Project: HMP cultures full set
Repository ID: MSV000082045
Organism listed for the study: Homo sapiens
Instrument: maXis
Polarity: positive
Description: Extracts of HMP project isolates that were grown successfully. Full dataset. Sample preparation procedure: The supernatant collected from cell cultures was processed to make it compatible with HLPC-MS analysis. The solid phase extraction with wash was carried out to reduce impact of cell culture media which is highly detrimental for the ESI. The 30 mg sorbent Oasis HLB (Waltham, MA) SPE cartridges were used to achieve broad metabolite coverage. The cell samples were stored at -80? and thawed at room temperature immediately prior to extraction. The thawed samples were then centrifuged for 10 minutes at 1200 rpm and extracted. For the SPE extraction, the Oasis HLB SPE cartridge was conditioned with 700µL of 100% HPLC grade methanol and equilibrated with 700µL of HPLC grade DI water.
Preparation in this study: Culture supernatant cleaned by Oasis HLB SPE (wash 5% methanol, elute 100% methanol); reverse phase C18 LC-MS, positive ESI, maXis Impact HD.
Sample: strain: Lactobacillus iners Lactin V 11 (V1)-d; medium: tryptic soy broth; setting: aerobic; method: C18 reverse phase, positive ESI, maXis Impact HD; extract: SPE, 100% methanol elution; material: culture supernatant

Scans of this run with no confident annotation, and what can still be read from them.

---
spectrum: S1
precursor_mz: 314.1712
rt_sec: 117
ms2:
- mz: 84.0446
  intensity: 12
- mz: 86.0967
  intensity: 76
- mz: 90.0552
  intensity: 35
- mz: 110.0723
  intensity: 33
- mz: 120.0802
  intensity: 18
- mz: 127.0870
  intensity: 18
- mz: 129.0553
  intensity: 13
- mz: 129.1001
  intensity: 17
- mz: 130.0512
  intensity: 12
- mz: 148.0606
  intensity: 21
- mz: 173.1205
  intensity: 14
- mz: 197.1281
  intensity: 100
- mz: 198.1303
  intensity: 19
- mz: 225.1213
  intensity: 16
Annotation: Ion formula probably C14H24N3O5+. This scan alone may not settle the call. (p = 0.89).
Annotated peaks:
  84.0446 = C4H6NO+
  86.0967 = C5H12N+
  90.0552 = C3H8NO2+
  120.0802 = C8H10N+ (loss of C6H14N2O5)
  127.0870 = C6H11N2O+ (loss of C8H13NO4)
  129.0553 = C6H9O3+ (loss of C8H15N3O2)
  130.0512 = C8H6N2+•
  148.0606 = C5H10NO4+ (loss of C9H14N2O)
  173.1205 = C12H15N+•
  197.1281 = C10H17N2O2+ (loss of C4H7NO3)
  225.1213 = C11H17N2O3+ (loss of C3H7NO2)

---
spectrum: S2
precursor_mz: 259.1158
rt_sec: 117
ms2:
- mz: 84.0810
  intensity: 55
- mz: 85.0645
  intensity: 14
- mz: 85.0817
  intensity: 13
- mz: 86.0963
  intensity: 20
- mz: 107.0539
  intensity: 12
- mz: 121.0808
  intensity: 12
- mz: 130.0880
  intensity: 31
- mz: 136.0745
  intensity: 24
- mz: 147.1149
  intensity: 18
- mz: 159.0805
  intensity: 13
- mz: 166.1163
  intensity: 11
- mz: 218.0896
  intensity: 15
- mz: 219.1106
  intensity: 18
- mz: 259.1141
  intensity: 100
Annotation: By mass alone: 86.0963 C5H12N+, 84.0810 C5H10N+. Possible markers: 86.0963 (leucine or isoleucine immonium), 84.0810 (lysine or pipecolate immonium). Formula: undetermined. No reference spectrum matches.

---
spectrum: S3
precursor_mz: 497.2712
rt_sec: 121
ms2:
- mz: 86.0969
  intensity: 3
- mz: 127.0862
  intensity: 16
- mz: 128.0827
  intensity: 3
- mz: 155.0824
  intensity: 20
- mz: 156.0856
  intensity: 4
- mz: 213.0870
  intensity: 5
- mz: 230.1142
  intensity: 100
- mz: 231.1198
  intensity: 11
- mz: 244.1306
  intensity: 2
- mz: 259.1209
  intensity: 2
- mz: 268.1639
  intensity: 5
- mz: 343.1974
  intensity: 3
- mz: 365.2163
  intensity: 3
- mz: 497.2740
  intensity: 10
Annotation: Tentatively CCC(C)C(NC(=O)C1CCCN1C(=O)CN)C(=O)N1CCCC1C(=O)NC(CC(N)=O)C(=O)O or a related isomer (C22H36N6O7, [M+H]+). (p = 0.52).
Ranked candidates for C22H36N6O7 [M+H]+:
  30% CCC(C)C(NC(=O)C1CCCN1C(=O)CN)C(=O)N1CCCC1C(=O)NC(CC(N)=O)C(=O)O
  10% CC(C)CC(NC(=O)C1CCCN1C(=O)CN)C(=O)N1CCCC1C(=O)NC(CC(N)=O)C(=O)O (in silico)
  60% other
Annotated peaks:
  127.0862 = C6H11N2O+
  268.1639 = C13H22N3O3+
  497.2740 = precursor

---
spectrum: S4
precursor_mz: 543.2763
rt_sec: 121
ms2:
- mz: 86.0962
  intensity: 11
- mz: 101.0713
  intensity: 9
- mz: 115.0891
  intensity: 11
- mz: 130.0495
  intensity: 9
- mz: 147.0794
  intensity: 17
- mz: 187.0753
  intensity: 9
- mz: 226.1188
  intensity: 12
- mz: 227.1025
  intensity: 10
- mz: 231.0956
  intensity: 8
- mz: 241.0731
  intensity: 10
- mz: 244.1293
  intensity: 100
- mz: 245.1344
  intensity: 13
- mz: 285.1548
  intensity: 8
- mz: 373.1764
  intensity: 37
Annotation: C23H39N6O9+; most likely C23H38N6O9 as [M+H]+. No structure assigned. This scan alone may not settle the call. (p = 0.89).
Ranked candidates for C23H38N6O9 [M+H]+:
  10% CCC(C)C(NC(=O)CN)C(=O)N1CCCC1C(=O)NC(CCC(N)=O)C(=O)NC(CCC(=O)O)C(=O)O (in silico)
  8% CC(C)CC(NC(=O)CN)C(=O)N1CCCC1C(=O)NC(CCC(N)=O)C(=O)NC(CCC(=O)O)C(=O)O (in silico)
  82% other
Annotated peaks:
  86.0962 = C5H12N+
  101.0713 = C4H9N2O+
  130.0495 = C5H8NO3+
  147.0794 = C10H11O+
  187.0753 = C12H11O2+
  226.1188 = C10H16N3O3+
  244.1293 = C10H18N3O4+
  373.1764 = C20H25N2O5+ (loss of C3H14N4O4)

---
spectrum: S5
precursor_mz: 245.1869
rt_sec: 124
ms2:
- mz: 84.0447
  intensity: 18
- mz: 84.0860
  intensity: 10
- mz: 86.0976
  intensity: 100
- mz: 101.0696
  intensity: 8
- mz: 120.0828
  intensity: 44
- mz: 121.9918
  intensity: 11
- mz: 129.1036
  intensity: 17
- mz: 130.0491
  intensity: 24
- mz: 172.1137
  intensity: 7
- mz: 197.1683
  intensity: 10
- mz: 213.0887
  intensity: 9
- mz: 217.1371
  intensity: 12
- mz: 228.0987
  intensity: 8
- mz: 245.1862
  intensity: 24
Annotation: C12H25N2O3+; most likely C12H24N2O3 as [M+H]+. No structure assigned.

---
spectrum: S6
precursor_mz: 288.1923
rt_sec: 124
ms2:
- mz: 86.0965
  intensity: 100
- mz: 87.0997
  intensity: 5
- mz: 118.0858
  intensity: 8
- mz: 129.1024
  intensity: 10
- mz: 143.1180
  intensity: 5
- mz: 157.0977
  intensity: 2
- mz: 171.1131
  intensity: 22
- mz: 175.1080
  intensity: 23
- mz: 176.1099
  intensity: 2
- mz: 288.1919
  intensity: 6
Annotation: Tentatively Ile-Gly-Val, CCC(C)C(N)C(=O)NCC(=O)NC(C(=O)O)C(C)C or a related isomer (C13H25N3O4, [M+H]+). Class: Polypeptides. (p = 0.56).
Ranked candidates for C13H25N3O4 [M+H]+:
  56% Ile-Gly-Val, CCC(C)C(N)C(=O)NCC(=O)NC(C(=O)O)C(C)C
  6% Leu-Gly-Val, CC(C)CC(N)C(=O)NCC(=O)NC(C(=O)O)C(C)C
  38% other
Annotated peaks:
  86.0965 = C5H12N+
  118.0858 = C5H12NO2+ (loss of C8H14N2O2)
  129.1024 = C6H13N2O+ (loss of C7H13NO3)
  143.1180 = C7H15N2O+ (loss of C6H11NO3)
  171.1131 = C8H15N2O2+ (loss of C5H11NO2)
  175.1080 = C7H15N2O3+ (loss of C6H11NO)
  288.1919 = precursor

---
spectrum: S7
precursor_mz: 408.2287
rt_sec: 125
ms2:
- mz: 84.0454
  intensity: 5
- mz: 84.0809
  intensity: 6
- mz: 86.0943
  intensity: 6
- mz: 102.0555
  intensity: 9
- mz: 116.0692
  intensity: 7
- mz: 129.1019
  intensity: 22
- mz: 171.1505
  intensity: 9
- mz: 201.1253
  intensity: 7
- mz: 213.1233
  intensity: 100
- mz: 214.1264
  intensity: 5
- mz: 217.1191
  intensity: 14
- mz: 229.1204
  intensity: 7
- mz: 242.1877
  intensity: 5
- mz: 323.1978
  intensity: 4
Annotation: By mass alone: 116.0692 C5H10NO2+, 102.0555 C4H8NO2+, 84.0809 C5H10N+. Tentative formulas, best first: C24H30N3O3+ (score 0.45, explains 77%). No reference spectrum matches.

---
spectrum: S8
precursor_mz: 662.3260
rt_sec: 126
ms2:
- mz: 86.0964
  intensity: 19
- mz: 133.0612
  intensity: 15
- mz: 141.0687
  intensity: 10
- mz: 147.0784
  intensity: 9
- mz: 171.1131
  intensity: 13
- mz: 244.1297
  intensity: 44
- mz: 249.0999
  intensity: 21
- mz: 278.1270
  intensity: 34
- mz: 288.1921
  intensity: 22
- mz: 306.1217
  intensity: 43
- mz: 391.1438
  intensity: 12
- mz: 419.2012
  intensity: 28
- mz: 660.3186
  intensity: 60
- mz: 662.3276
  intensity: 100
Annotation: Ion formula probably C29H44N9O9+. (p = 0.78).
Annotated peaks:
  86.0964 = C5H12N+
  133.0612 = C4H9N2O3+
  141.0687 = C11H9+
  147.0784 = C8H9N3+•
  171.1131 = C8H15N2O2+
  278.1270 = C17H16N3O+
  662.3276 = precursor

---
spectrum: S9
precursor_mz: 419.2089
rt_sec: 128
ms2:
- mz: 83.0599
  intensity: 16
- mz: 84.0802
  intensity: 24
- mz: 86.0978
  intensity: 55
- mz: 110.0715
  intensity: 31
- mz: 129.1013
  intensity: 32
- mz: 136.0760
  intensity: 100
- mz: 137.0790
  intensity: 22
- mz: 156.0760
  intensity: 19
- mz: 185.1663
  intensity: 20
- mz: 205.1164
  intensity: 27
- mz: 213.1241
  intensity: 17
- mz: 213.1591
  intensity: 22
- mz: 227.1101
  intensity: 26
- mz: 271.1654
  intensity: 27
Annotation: By mass alone: 136.0760 C8H10NO+, 84.0802 C5H10N+, 83.0599 C4H7N2+. Possible markers: 136.0760 (tyrosine immonium), 84.0802 (lysine or pipecolate immonium). Formula: undetermined. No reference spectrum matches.

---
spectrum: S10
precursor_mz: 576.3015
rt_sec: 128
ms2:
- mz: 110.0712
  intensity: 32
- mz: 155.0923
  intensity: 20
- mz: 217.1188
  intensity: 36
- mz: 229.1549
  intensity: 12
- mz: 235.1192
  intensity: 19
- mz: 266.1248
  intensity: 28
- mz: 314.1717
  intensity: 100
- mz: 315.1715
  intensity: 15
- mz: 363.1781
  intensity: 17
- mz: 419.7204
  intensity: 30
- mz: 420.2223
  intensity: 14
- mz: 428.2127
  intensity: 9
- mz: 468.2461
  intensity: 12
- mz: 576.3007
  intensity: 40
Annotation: Ion formula probably C28H42N5O8+. This scan alone may not settle the call. (p = 0.71).
Annotated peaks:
  110.0712 = C5H8N3+
  155.0923 = C6H11N4O+
  217.1188 = C9H17N2O4+
  229.1549 = C11H21N2O3+
  235.1192 = C11H15N4O2+
  266.1248 = C11H16N5O3+
  363.1781 = C20H27O6+
  420.2223 = C20H30N5O5+ (loss of C8H12O3)
  428.2127 = C18H30N5O7+ (loss of C10H12O)
  576.3007 = precursor

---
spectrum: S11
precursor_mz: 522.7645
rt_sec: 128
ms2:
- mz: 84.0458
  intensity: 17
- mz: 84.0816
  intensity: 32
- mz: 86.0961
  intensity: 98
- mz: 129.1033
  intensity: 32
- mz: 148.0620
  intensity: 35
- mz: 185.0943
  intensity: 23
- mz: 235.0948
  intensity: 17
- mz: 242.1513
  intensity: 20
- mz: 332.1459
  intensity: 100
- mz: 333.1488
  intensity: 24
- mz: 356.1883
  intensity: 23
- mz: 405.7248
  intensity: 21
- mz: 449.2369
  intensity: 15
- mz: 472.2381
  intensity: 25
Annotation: By mass alone: 86.0961 C5H12N+, 84.0816 C5H10N+. Possible markers: 86.0961 (leucine or isoleucine immonium), 84.0816 (lysine or pipecolate immonium). Formula: undetermined. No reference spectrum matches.

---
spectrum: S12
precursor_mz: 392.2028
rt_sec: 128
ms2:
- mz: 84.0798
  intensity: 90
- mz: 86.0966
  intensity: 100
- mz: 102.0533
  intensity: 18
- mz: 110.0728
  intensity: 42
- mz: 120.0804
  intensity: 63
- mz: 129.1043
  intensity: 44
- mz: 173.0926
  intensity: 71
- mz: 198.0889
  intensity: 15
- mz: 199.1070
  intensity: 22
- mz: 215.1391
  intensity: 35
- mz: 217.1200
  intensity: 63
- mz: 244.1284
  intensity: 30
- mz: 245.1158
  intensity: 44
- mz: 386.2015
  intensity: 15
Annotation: By mass alone: 120.0804 C8H10N+, 86.0966 C5H12N+, 84.0798 C5H10N+. Possible markers: 120.0804 (phenylalanine immonium), 86.0966 (leucine or isoleucine immonium), 84.0798 (lysine or pipecolate immonium). Formula: undetermined. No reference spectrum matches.

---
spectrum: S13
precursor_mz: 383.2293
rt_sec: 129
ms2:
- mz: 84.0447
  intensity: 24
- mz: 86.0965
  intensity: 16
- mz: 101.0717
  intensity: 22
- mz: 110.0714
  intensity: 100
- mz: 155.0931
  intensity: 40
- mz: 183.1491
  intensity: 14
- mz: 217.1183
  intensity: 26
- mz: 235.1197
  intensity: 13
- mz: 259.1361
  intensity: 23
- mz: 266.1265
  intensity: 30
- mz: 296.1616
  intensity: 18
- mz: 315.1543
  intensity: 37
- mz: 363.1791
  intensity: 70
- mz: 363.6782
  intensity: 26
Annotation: C18H31N4O5+; most likely C18H30N4O5 as [M+H]+. No structure assigned. This scan alone may not settle the call. (p = 0.86).
Ranked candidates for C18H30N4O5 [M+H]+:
  7% CCC(C)C(NC(=O)C1CCCN1C(=O)CNC(=O)C1CCCN1)C(=O)O (in silico)
  7% CC(C)CC(NC(=O)C1CCCN1C(=O)CNC(=O)C1CCCN1)C(=O)O (in silico)
  86% other
Annotated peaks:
  84.0447 = C4H6NO+
  86.0965 = C5H12N+
  101.0717 = C4H9N2O+
  110.0714 = C5H8N3+
  155.0931 = C6H11N4O+
  183.1491 = C10H19N2O+
  217.1183 = C9H17N2O4+ (loss of C9H14N2O)
  266.1265 = C16H16N3O+ (loss of C2H15NO4)

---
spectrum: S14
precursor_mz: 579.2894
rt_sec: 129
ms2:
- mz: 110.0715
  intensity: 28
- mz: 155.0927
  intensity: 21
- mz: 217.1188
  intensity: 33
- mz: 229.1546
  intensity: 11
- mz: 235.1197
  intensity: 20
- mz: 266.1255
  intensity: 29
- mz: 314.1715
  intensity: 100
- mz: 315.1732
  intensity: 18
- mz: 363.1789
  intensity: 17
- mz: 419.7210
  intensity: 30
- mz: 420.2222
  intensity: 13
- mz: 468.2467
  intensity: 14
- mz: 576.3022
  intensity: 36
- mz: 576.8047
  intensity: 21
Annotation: C25H39N8O8+; most likely C25H38N8O8 as [M+H]+. No structure assigned. (p = 0.73).
Annotated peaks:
  110.0715 = C5H8N3+
  155.0927 = C6H11N4O+
  229.1546 = C11H21N2O3+
  420.2222 = C20H30N5O5+ (loss of C5H9N3O3)

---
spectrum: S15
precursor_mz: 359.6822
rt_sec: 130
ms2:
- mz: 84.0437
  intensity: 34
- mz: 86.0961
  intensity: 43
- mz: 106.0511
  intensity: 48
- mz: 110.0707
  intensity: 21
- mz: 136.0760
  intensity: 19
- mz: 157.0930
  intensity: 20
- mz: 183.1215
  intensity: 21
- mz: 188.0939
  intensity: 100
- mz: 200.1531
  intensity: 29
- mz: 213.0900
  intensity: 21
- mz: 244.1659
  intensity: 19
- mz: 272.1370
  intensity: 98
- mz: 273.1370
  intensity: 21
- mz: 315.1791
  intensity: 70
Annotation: By mass alone: 136.0760 C8H10NO+, 86.0961 C5H12N+, 84.0437 C4H6NO+. Possible markers: 136.0760 (tyrosine immonium), 86.0961 (leucine or isoleucine immonium), 84.0437 (glutamate or glutamine fragment). Formula: undetermined. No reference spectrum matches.

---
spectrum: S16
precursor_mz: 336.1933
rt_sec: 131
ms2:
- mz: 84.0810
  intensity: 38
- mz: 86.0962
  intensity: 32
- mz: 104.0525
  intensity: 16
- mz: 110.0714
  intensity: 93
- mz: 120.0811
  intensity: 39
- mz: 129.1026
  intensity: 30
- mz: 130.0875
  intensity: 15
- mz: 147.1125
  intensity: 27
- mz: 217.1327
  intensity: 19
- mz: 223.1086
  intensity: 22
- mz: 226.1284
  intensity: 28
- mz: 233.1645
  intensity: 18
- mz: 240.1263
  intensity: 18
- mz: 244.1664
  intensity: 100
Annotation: Tentatively Leu-Phe-Gly, CC(C)CC(N)C(=O)NC(Cc1ccccc1)C(=O)NCC(=O)O or a related isomer (C17H25N3O4, [M+H]+). This scan alone may not settle the call. (p = 0.51).
Ranked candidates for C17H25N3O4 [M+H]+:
  31% Leu-Phe-Gly, CC(C)CC(N)C(=O)NC(Cc1ccccc1)C(=O)NCC(=O)O
  5% Ile-Phe-Gly, CCC(C)C(N)C(=O)NC(Cc1ccccc1)C(=O)NCC(=O)O
  64% other
Annotated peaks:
  84.0810 = C5H10N+
  86.0962 = C5H12N+
  110.0714 = C5H8N3+
  120.0811 = C8H10N+
  129.1026 = C6H13N2O+
  147.1125 = C6H15N2O2+ (loss of C11H11NO2)
  217.1327 = C13H17N2O+ (loss of C4H9NO3)
  223.1086 = C11H15N2O3+ (loss of C6H11NO)
  233.1645 = C14H21N2O+ (loss of C3H5NO3)
  240.1263 = C15H16N2O+•

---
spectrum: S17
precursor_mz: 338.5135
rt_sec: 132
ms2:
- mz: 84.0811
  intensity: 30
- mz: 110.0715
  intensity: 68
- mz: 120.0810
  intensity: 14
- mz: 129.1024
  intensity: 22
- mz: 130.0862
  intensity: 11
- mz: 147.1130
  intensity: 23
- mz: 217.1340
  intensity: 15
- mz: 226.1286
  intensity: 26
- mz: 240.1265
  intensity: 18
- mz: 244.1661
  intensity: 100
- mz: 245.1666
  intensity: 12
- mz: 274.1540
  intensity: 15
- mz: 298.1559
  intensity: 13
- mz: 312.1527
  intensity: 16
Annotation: By mass alone: 120.0810 C8H10N+, 84.0811 C5H10N+. Possible markers: 84.0811 (lysine or pipecolate immonium). Formula: undetermined. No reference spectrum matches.

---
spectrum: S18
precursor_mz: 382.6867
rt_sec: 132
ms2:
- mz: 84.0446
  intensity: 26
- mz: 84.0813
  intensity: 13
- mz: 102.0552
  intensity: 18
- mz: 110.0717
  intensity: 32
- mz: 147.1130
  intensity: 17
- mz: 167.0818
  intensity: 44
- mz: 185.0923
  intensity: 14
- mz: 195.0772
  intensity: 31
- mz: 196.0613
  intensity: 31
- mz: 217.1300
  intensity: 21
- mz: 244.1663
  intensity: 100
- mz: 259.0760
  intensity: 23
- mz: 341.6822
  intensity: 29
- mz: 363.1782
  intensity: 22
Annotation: By mass alone: 102.0552 C4H8NO2+, 84.0813 C5H10N+, 84.0446 C4H6NO+. Possible markers: 84.0446 (glutamate or glutamine fragment). Formula: undetermined. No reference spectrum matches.

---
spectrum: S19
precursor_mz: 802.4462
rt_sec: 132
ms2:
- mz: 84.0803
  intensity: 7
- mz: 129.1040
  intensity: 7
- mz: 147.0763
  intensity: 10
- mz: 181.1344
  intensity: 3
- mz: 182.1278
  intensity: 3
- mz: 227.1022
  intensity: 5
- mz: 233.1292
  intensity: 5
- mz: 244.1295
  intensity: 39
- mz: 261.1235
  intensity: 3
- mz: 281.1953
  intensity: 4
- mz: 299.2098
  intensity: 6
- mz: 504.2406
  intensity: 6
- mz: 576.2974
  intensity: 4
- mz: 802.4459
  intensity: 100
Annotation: Tentatively CC(NC(=O)C(N)CCCCN)C(=O)NC(C(=O)N1CCCC1C(=O)NC(Cc1ccc(O)cc1)C(=O)N1CCCC1C(=O)NC(CCC(N)=O)C(=O)O)C(C)C or a related isomer (C38H59N9O10, [M+H]+). (p = 0.55).
Ranked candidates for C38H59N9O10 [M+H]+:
  55% CC(NC(=O)C(N)CCCCN)C(=O)NC(C(=O)N1CCCC1C(=O)NC(Cc1ccc(O)cc1)C(=O)N1CCCC1C(=O)NC(CCC(N)=O)C(=O)O)C(C)C
  45% other
Annotated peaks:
  84.0803 = C5H10N+
  147.0763 = C5H11N2O3+
  181.1344 = C10H17N2O+
  182.1278 = C9H16N3O+
  233.1292 = C13H17N2O2+
  261.1235 = C14H17N2O3+
  299.2098 = C19H27N2O+
  802.4459 = precursor

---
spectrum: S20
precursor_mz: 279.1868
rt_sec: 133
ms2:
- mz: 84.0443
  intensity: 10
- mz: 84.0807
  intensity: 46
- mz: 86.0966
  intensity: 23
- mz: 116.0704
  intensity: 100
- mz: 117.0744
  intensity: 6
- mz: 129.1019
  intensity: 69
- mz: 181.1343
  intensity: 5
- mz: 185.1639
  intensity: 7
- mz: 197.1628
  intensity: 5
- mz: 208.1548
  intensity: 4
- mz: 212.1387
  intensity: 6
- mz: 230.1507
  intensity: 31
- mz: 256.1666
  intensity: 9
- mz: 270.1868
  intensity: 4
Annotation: Ion formula probably C19H23N2+. This scan alone may not settle the call. Some main peaks are unassigned, so the spectrum may be mixed.

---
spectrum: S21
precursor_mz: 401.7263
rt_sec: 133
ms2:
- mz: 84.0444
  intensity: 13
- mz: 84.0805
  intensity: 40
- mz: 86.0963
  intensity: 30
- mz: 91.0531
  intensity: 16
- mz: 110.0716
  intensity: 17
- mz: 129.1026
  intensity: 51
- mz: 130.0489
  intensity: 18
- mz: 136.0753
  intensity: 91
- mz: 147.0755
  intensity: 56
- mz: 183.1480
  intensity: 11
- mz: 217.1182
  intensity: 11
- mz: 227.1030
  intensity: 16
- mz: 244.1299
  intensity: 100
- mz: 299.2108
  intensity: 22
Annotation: By mass alone: 147.0755 C5H11N2O3+, 129.1026 C6H13N2O+, 86.0963 C5H12N+, 84.0805 C5H10N+, 84.0444 C4H6NO+. Possible markers: 86.0963 (leucine or isoleucine immonium), 84.0805 (lysine or pipecolate immonium). Formula: undetermined. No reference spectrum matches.

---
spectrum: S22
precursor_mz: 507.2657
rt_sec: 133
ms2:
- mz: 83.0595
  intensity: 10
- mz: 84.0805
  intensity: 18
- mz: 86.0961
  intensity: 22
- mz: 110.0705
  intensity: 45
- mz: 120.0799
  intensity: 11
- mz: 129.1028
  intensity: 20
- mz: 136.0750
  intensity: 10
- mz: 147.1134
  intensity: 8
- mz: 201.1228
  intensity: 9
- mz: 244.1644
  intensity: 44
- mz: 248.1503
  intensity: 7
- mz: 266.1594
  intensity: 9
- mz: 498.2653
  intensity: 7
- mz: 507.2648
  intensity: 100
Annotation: By mass alone: 129.1028 C6H13N2O+, 86.0961 C5H12N+, 84.0805 C5H10N+. Possible markers: 86.0961 (leucine or isoleucine immonium), 84.0805 (lysine or pipecolate immonium). Formula: undetermined. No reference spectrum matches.

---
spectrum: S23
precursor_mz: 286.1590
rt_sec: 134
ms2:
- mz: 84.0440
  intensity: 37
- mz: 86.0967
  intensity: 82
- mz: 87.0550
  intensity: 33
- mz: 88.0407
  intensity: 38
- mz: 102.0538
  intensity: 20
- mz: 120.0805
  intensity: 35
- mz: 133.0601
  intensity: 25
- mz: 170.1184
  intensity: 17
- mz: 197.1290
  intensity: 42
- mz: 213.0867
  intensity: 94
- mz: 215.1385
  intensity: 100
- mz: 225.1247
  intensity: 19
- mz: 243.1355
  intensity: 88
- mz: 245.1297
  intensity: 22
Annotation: By mass alone: 170.1184 C9H16NO2+, 120.0805 C8H10N+, 102.0538 C4H8NO2+, 87.0550 C3H7N2O+, 86.0967 C5H12N+, 84.0440 C4H6NO+. Possible markers: 120.0805 (phenylalanine immonium), 86.0967 (leucine or isoleucine immonium), 84.0440 (glutamate or glutamine fragment). Formula: undetermined. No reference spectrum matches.

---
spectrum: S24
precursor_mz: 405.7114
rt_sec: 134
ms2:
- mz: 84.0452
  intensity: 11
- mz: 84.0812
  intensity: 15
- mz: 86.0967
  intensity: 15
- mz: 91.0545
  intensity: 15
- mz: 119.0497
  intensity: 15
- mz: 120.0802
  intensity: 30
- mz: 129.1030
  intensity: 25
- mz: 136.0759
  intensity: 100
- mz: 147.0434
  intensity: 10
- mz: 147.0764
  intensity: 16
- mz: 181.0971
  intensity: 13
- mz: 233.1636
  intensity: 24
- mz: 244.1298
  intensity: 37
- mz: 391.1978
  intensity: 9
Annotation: By mass alone: 136.0759 C8H10NO+, 129.1030 C6H13N2O+, 120.0802 C8H10N+, 91.0545 C7H7+, 86.0967 C5H12N+, 84.0812 C5H10N+, 84.0452 C4H6NO+. Possible markers: 136.0759 (tyrosine immonium), 120.0802 (phenylalanine immonium), 91.0545 (benzyl or tropylium). Formula: undetermined. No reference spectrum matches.

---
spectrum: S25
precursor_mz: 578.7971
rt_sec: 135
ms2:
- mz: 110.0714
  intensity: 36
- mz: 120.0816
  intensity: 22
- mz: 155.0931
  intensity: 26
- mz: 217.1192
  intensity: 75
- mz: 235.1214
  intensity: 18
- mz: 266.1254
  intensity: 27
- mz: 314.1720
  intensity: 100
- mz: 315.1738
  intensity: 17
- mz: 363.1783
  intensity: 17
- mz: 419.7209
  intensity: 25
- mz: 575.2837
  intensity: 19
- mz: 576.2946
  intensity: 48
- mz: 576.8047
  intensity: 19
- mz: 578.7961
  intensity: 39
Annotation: By mass alone: 120.0816 C8H10N+. Possible markers: 120.0816 (phenylalanine immonium). Formula: undetermined. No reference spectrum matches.

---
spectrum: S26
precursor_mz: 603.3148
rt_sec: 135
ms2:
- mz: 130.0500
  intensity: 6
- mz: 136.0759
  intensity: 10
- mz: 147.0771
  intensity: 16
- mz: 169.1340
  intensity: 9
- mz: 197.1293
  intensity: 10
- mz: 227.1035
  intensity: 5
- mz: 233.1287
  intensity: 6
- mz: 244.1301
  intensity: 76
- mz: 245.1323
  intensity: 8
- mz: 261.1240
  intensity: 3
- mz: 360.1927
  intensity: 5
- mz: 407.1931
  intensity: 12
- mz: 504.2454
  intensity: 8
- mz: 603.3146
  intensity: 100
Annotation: [M+H]+ of C29H42N6O8; probably CC(C)C(N)C(=O)N1CCCC1C(=O)NC(Cc1ccc(O)cc1)C(=O)N1CCCC1C(=O)NC(CCC(N)=O)C(=O)O or a near isomer. (p = 0.77).
Ranked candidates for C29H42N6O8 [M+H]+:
  77% CC(C)C(N)C(=O)N1CCCC1C(=O)NC(Cc1ccc(O)cc1)C(=O)N1CCCC1C(=O)NC(CCC(N)=O)C(=O)O
  23% other
Annotated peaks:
  130.0500 = C5H8NO3+
  136.0759 = C8H10NO+
  147.0771 = C5H11N2O3+
  169.1340 = C9H17N2O+
  197.1293 = C10H17N2O2+
  233.1287 = C13H17N2O2+
  261.1240 = C14H17N2O3+
  504.2454 = C24H34N5O7+ (loss of C5H9NO)
  603.3146 = precursor

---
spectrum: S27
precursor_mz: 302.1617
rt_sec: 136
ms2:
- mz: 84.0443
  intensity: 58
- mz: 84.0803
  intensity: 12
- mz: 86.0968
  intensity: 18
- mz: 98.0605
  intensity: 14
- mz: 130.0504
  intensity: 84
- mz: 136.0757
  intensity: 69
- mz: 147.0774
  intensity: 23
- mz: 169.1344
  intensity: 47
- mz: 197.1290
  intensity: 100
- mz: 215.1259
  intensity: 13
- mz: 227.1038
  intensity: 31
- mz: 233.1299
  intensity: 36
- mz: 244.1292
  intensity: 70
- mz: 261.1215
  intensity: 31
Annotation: By mass alone: 98.0605 C5H8NO+, 86.0968 C5H12N+, 84.0803 C5H10N+, 84.0443 C4H6NO+. Possible markers: 86.0968 (leucine or isoleucine immonium), 84.0443 (glutamate or glutamine fragment). Formula: undetermined. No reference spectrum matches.

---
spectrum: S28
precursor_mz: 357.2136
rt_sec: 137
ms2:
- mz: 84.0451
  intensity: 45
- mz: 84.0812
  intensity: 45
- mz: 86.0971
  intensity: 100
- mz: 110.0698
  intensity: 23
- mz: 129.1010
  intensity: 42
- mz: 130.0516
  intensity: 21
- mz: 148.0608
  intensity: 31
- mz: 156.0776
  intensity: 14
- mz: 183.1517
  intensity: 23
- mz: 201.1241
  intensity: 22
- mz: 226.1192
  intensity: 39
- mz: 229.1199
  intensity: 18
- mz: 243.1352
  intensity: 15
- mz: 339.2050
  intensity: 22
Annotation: C16H29N4O5+; most likely C16H28N4O5 as [M+H]+. No structure assigned. (p = 0.83).
Annotated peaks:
  84.0451 = C4H6NO+
  84.0812 = C5H10N+
  86.0971 = C5H12N+
  110.0698 = C5H8N3+
  129.1010 = C6H13N2O+
  130.0516 = C8H6N2+•
  148.0608 = C5H10NO4+
  201.1241 = C9H17N2O3+ (loss of C7H12N2O2)
  243.1352 = C14H17N3O+•

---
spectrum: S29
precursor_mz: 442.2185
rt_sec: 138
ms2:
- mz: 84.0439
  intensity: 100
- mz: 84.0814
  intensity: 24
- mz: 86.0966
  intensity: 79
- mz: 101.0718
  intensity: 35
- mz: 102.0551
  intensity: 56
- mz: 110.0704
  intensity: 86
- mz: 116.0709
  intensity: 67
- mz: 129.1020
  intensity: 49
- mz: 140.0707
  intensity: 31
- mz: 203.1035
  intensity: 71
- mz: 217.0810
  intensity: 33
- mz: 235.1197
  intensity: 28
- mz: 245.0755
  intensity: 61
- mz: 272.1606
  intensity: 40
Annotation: By mass alone: 116.0709 C5H10NO2+, 102.0551 C4H8NO2+, 101.0718 C4H9N2O+, 86.0966 C5H12N+, 84.0814 C5H10N+, 84.0439 C4H6NO+. Possible markers: 86.0966 (leucine or isoleucine immonium), 84.0814 (lysine or pipecolate immonium), 84.0439 (glutamate or glutamine fragment). Tentative formulas, best first: C20H32N3O8+ (score 0.15, explains 96%). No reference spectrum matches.
